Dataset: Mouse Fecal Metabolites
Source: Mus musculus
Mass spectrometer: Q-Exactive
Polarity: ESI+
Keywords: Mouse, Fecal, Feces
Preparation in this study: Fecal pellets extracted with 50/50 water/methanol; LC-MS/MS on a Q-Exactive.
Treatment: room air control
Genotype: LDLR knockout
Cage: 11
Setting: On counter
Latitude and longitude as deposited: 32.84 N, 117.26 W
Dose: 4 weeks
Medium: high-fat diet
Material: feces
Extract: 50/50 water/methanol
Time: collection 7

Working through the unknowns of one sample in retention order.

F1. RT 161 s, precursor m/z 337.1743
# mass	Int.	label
70.066	7	C4H8N+
72.081	2
84.082	6	C5H10N+
86.097	11	C5H12N+
120.081	10	C8H10N+
121.101	7	C9H13+
124.077	13
126.024	11
134.098	3
136.076	10	C8H10NO+
138.024	2
147.118	5
163.114	4
164.071	100	C9H10NO2+
165.074	12
177.104	3
182.081	87	C9H12NO3+
183.087	10
193.124	3
213.058	5
Best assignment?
Ion formula probably C17H25N2O5+. A better scan would help confirm this. Estimated probability 0.75.

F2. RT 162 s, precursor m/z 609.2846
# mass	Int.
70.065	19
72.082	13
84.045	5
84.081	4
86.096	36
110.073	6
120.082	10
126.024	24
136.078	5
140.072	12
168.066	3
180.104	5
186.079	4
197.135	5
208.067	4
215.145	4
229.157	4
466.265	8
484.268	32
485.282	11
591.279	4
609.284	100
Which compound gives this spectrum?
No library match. Formula: undetermined. Fragments with one fitting formula: 168.066 C8H10NO3+, 140.072 C7H10NO2+, 86.096 C5H12N+, 84.081 C5H10N+, 84.045 C4H6NO+, 72.082 C4H10N+, 70.065 C4H8N+. Possible markers: 86.096 (leucine or isoleucine immonium), 70.065 (proline immonium).

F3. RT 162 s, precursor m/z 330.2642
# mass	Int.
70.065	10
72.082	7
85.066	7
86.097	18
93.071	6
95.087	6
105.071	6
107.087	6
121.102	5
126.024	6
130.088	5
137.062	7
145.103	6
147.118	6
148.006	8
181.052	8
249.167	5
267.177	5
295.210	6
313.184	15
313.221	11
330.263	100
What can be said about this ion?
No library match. Formula: undetermined. Fragments with one fitting formula: 107.087 C8H11+, 95.087 C7H11+, 93.071 C7H9+, 86.097 C5H12N+, 85.066 C5H9O+, 72.082 C4H10N+, 70.065 C4H8N+. Possible markers: 86.097 (leucine or isoleucine immonium), 70.065 (proline immonium).

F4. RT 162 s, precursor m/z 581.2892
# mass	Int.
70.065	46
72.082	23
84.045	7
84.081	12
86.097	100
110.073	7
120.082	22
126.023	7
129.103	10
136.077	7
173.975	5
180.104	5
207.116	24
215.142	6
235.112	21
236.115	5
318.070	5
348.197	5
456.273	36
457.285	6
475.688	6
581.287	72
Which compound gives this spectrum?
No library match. Formula: undetermined. Fragments with one fitting formula: 86.097 C5H12N+, 84.081 C5H10N+, 84.045 C4H6NO+, 72.082 C4H10N+, 70.065 C4H8N+. Possible markers: 86.097 (leucine or isoleucine immonium), 70.065 (proline immonium).

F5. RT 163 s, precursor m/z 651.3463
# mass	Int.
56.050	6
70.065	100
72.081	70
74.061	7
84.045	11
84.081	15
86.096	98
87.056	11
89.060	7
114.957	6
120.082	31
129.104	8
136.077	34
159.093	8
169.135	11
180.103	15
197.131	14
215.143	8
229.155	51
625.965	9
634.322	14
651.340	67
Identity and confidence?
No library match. Formula: undetermined. Losses from the precursor: NH3 to 634.322. Fragments with one fitting formula: 89.060 C4H9O2+, 87.056 C3H7N2O+, 86.096 C5H12N+, 84.081 C5H10N+, 84.045 C4H6NO+, 74.061 C3H8NO+, 72.081 C4H10N+, 70.065 C4H8N+, 56.050 C3H6N+. Possible markers: 86.096 (leucine or isoleucine immonium), 84.081 (lysine or pipecolate immonium), 70.065 (proline immonium).

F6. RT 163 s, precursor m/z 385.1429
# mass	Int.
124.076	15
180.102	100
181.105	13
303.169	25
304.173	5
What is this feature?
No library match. Ranked ion formulas (unconfirmed): C17H25N2O6S+ 0.22.

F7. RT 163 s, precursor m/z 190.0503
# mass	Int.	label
73.065	10
101.060	12
116.968	6
121.968	4
139.982	11
162.055	100	C9H8NO2+
163.058	12
167.979	18
190.050	76	precursor
Identity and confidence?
[M+H]+ of C10H7NO3, probably Kynurenic acid, O=C(O)c1cc(=O)c2ccccc2[nH]1. Likely class: Quinolines and derivatives. Estimated probability 0.76.
Structure candidates for C10H7NO3 [M+H]+, most likely first: Kynurenic acid, O=C(O)c1cc(=O)c2ccccc2[nH]1: 0.76; other: 0.24

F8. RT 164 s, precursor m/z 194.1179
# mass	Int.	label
58.066	17	C3H8N+
70.066	1
89.060	1
93.071	4	C7H9+
105.071	1
107.050	5	C7H7O+
107.087	1
113.965	2
134.061	1
135.044	52	C8H7O2+
135.118	1
136.050	4
137.062	1
141.973	1
148.078	5
148.114	1
149.061	1
170.975	2
172.955	1
172.980	1
194.118	100	precursor
What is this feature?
Tentatively (4-carboxyphenyl)methyl-trimethylazanium, C[N+](C)(C)Cc1ccc(C(=O)O)cc1 or a related isomer (C11H16NO2, [M]+). Estimated probability 0.51.
Structure candidates for C11H16NO2 [M]+, most likely first: (4-carboxyphenyl)methyl-trimethylazanium, C[N+](C)(C)Cc1ccc(C(=O)O)cc1: 0.49; (3-carboxyphenyl)methyl-trimethylazanium, C[N+](C)(C)Cc1cccc(C(=O)O)c1: 0.06; other: 0.45

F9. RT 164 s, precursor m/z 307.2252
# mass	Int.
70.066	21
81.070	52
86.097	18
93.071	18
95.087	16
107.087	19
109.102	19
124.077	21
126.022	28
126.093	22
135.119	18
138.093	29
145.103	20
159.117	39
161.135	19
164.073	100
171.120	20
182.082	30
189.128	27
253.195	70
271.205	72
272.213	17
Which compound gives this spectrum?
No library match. Formula: undetermined. Losses from the precursor: 2 H2O to 271.205, 3 H2O to 253.195. Fragments with one fitting formula: 159.117 C12H15+, 93.071 C7H9+, 86.097 C5H12N+, 81.070 C6H9+, 70.066 C4H8N+. Possible markers: 86.097 (leucine or isoleucine immonium), 70.066 (proline immonium).

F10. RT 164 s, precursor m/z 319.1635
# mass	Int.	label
70.066	15	C4H8N+
72.082	10	C4H10N+
86.096	21	C5H12N+
124.077	13
126.024	18
148.076	90	C9H10NO+
149.081	12
159.094	9
166.086	100	C9H12NO2+
167.092	10
194.081	57	C10H12NO3+
195.089	6
196.099	13	C13H12N2+•
202.089	11
231.152	5
243.116	9
257.133	11
258.112	22	C15H16NO3+
273.164	32
285.123	55	C16H17N2O3+
301.154	26	C17H21N2O3+
303.138	15
Annotation?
Ion formula probably C17H23N2O4+. A better scan would help confirm this. Estimated probability 0.79.

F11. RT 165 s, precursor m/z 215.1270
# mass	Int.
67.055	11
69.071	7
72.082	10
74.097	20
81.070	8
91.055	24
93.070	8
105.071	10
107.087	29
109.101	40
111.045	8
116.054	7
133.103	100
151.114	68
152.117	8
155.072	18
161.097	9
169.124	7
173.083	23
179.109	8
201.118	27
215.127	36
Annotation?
Composition C11H19O4+; not identified further. A better scan would help confirm this. Some main peaks are unassigned, so the spectrum may be mixed.

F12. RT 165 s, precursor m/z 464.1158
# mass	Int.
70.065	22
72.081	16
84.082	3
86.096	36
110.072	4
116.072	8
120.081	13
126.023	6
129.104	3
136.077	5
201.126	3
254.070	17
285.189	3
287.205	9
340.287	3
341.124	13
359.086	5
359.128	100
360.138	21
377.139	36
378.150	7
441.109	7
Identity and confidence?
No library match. Formula: undetermined. Fragments with one fitting formula: 120.081 C8H10N+, 86.096 C5H12N+, 72.081 C4H10N+, 70.065 C4H8N+. Possible markers: 86.096 (leucine or isoleucine immonium), 70.065 (proline immonium).

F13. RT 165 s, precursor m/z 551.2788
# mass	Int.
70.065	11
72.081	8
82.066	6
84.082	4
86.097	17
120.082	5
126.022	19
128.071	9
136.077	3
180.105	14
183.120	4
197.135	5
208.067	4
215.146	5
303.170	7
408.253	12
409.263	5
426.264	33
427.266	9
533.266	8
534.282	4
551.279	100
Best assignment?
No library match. Ranked ion formulas (unconfirmed): C28H43N2O7S+ 0.25. Losses from the precursor: H2O to 533.266. Fragments with one fitting formula: 86.097 C5H12N+, 84.082 C5H10N+, 82.066 C5H8N+, 72.081 C4H10N+, 70.065 C4H8N+. Possible markers: 86.097 (leucine or isoleucine immonium), 70.065 (proline immonium).

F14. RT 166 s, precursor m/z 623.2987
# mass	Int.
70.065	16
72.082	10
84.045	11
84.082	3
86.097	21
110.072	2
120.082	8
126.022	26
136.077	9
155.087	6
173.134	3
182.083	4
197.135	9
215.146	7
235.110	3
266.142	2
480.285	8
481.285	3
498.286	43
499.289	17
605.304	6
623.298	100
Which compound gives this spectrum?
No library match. Formula: undetermined. Fragments with one fitting formula: 155.087 C12H11+, 86.097 C5H12N+, 84.082 C5H10N+, 84.045 C4H6NO+, 72.082 C4H10N+, 70.065 C4H8N+. Possible markers: 86.097 (leucine or isoleucine immonium), 84.045 (glutamate or glutamine fragment), 70.065 (proline immonium).

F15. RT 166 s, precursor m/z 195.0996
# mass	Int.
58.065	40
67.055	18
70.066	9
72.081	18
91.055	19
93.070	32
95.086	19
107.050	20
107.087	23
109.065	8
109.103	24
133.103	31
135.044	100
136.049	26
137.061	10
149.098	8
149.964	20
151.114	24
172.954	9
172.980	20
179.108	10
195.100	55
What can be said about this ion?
Ion formula probably C9H16NaO3+. This ion alone may not settle the call.
